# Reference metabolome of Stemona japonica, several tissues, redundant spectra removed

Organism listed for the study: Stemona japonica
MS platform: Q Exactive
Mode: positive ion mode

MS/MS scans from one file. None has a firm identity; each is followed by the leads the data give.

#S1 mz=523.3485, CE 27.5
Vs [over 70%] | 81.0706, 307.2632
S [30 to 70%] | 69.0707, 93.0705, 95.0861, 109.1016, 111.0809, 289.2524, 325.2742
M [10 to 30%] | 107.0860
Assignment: Fragments with one fitting formula: 111.0809 C7H11O+, 109.1016 C8H13+, 107.0860 C8H11+, 95.0861 C7H11+, 93.0705 C7H9+.

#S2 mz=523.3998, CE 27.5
Vs [over 70%] | 81.0342 [C5H5O+], 267.1590 [C15H23O4+], 313.2737 [C19H37O3+]
S [30 to 70%] | 57.0707 [C4H9+], 67.0551 [C5H7+], 81.0705 [C6H9+], 83.0862 [C6H11+], 193.1226 [C12H17O2+], 505.3920
M [10 to 30%] | 95.0860 [C7H11+]
Assignment: Likely formula C31H54O6 ([M+H]+, ion C31H55O6+). (p = 0.82)

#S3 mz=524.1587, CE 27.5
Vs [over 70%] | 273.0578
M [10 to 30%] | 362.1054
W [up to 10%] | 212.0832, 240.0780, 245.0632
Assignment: Formula candidates: C24H30NO10S+ (89% of fragment height). Assuming C24H30NO10S+: fragment formulas: 362.1054 C18H20NO5S+, 273.0578 C15H13O3S+, 245.0632 C14H13O2S+. Precursor loses C6H10O5 to 362.1054.

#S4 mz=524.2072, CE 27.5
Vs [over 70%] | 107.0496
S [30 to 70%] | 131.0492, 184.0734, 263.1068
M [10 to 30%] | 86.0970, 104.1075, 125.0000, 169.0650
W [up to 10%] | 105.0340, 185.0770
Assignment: Fragments with one fitting formula: 107.0496 C7H7O+, 104.1075 C5H14NO+, 86.0970 C5H12N+.

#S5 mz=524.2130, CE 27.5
Vs [over 70%] | 121.0651 [C8H9O+], 259.1328 [C16H19O3+]
S [30 to 70%] | 165.0912 [C10H13O2+], 241.1224 [C16H17O2+]
M [10 to 30%] | 70.0660, 85.0291 [C4H5O2+], 91.0547 [C7H7+], 105.0704 [C8H9+], 283.1328 [C18H19O3+], 325.1431 [C20H21O4+ loss of C5H13NO7]
Assignment: Likely formula C25H30O11 ([M+NH4]+, ion C25H34NO11+). (p = 0.76)

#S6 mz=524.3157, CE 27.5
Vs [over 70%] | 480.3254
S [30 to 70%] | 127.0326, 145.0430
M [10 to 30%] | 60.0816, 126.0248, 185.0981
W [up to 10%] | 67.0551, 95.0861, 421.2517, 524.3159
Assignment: Formula candidates: C27H46N3O5S+ (73% of fragment height). Precursor loses CO2 to 480.3254. Fragments with one fitting formula: 95.0861 C7H11+.

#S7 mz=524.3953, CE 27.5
Vs [over 70%] | 67.0551 [C5H7+]
S [30 to 70%] | 81.0706 [C6H9+], 109.1017 [C8H13+], 229.1430 [C12H21O4+], 335.2586 [C21H35O3+ loss of C9H19NO3], 489.3563 [C30H49O5+ loss of H2O + NH3]
M [10 to 30%] | 57.0342 [C3H5O+], 79.0551 [C6H7+], 93.0704 [C7H9+], 119.0856 [C9H11+]
Assignment: Ion formula probably C30H54NO6+.

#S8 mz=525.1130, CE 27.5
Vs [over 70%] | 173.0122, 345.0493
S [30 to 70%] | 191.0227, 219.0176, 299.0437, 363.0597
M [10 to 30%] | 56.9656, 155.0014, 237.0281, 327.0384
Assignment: Precursor loses C6H10O5 to 363.0597, C6H12O6 to 345.0493.
